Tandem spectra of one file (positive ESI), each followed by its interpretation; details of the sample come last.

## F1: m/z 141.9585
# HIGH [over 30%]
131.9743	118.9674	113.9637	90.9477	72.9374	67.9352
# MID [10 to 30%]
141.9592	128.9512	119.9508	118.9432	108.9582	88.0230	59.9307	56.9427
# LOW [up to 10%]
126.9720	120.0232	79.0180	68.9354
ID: Likely inorganic or metal-containing ion. Confidence 0.80. tR 5.8 min.

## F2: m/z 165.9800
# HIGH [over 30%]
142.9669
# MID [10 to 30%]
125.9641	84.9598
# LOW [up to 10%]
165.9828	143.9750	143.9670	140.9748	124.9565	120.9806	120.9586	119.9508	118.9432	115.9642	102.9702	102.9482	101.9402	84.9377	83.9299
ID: Likely inorganic or metal-containing ion. Confidence 0.80. tR 5.8 min.

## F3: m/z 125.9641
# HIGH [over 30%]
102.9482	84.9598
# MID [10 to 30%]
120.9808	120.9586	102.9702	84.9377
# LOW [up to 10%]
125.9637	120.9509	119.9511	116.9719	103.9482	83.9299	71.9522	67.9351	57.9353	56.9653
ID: Likely inorganic or metal-containing ion. Confidence 0.80. tR 5.9 min.

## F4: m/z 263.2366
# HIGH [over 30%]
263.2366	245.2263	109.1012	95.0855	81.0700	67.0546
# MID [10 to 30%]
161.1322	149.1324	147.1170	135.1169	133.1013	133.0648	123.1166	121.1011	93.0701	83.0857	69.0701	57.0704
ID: Ion formula C18H31O+; adduct and structure open. Likely class: Fatty Acyls. Confidence 1.00. tR 5.9 min.

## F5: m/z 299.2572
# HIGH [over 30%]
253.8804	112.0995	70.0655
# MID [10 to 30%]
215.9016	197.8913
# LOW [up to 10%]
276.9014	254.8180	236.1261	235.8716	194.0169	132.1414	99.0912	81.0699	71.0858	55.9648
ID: Unknown. tR 6.0 min.

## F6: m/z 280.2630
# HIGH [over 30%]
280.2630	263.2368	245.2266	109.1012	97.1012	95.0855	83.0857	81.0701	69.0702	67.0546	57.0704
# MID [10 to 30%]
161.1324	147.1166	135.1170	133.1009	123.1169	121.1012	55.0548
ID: Ion formula C18H34NO+; adduct and structure open. Likely class: Fatty Acyls. Confidence 1.00. tR 6.0 min.

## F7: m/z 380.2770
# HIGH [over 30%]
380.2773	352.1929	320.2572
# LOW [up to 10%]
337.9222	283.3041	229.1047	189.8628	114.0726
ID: Tentative composition C20H39NNaO4+. tR 6.0 min.

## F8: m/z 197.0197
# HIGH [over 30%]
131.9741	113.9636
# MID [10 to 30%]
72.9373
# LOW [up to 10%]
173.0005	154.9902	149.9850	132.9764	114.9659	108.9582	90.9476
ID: Likely inorganic or metal-containing ion. Confidence 0.80. tR 6.1 min.

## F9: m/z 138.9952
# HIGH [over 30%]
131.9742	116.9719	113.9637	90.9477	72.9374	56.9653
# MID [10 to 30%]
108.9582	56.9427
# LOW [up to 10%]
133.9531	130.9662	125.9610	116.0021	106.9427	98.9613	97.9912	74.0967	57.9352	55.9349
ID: Likely inorganic or metal-containing ion. Confidence 0.80. tR 6.1 min.

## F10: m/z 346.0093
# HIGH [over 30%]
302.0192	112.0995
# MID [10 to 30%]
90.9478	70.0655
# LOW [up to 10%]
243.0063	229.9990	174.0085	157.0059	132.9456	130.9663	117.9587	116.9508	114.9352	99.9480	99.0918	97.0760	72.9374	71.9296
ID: Probably not a sample metabolite as such: iron adduct ion, FeC10H14N2O8+. Confidence 0.67. tR 6.1 min.

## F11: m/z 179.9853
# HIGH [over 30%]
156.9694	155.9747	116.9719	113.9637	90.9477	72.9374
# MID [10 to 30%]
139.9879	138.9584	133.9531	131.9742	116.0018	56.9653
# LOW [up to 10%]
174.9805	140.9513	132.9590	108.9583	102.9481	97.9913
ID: Probably not a sample metabolite as such: iron adduct ion, FeC5H6N3O+. Confidence 0.94. tR 6.1 min.

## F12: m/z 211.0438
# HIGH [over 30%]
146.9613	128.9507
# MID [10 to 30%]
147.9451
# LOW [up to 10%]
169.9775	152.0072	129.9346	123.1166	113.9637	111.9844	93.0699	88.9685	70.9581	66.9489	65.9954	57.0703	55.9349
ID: Likely inorganic or metal-containing ion. Confidence 0.80. tR 6.1 min.

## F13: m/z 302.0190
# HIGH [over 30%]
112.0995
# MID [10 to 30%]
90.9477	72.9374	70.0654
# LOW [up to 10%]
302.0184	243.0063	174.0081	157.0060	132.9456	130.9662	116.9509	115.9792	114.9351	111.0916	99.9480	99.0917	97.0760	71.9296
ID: Unassigned. tR 6.2 min.

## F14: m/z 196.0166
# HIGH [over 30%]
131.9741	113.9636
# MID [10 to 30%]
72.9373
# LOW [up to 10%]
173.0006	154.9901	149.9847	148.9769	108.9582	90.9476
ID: Likely inorganic or metal-containing ion. Confidence 0.80. tR 6.2 min.

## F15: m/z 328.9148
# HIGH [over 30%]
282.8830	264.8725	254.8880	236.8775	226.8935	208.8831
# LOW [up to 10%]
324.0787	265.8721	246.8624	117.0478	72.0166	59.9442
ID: Likely inorganic or metal-containing ion. Confidence 0.80. tR 6.2 min.

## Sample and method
Source: Rattus norvegicus
MS platform: Q Exactive
Preparation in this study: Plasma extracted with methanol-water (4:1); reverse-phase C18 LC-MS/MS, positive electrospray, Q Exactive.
This injection: method: C18 reverse phase, positive mode, Q Exactive; treatment: prebiotic diet; latitude and longitude as deposited: 40.10 N, 102.50 W; light cycle: circadian disruption; strain: Sprague-Dawley; material: blood plasma; time: day 60; extract: methanol-water (4:1)
Dataset: ONR Primary - Rat - plasma
Accession: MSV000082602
